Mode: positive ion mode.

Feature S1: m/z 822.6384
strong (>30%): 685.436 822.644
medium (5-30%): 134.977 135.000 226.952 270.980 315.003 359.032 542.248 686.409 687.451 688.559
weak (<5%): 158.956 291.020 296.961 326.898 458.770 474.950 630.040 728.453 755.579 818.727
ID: Best ion formula, uncertain: C46H89NNaO9+. A better scan would help confirm this. Retention 602 s.

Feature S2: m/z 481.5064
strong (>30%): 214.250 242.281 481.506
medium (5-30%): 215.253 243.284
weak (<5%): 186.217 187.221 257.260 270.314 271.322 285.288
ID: Best ion formula, uncertain: C31H65N2O+. A better scan would help confirm this. Retention 606 s.

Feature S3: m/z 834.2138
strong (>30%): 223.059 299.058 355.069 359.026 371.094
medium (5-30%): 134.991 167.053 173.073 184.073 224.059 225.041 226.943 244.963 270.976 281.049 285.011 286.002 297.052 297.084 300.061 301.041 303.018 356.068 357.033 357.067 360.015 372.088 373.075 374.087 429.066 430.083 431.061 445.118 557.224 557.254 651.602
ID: Reads as siloxane background ion. Estimated probability 0.95. Retention 599 s.

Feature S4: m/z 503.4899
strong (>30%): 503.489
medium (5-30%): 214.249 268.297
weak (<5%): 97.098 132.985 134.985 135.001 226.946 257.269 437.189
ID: Ion formula C31H64N2NaO+; adduct and structure open. Another ion of the same compound would help confirm this. Retention 608 s.

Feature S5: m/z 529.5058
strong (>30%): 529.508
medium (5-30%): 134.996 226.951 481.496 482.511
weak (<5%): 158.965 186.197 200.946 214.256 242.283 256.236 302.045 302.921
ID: Ion formula C33H66N2NaO+; adduct and structure open. Another ion of the same compound would help confirm this. Retention 610 s.

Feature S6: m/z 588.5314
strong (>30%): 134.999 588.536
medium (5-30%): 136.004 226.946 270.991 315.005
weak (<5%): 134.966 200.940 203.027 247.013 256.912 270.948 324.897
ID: Best ion formula, uncertain: C38H70NO3+. A better scan would help confirm this. Retention 595 s.

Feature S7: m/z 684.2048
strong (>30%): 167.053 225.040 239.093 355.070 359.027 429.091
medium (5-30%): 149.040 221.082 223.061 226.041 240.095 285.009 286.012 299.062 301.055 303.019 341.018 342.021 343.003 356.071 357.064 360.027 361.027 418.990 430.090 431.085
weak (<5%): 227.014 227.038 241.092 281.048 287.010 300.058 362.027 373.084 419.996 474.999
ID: Reads as siloxane background ion. Estimated probability 0.95. Retention 611 s.

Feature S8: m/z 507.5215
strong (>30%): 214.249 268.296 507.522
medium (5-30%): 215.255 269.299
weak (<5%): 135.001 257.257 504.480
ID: Ion formula C33H67N2O+; adduct and structure open. A better scan would help confirm this. Some main peaks are unassigned, so the spectrum may be mixed. Retention 616 s.

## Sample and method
Source given for the study: animalia
MS platform: maXis
Preparation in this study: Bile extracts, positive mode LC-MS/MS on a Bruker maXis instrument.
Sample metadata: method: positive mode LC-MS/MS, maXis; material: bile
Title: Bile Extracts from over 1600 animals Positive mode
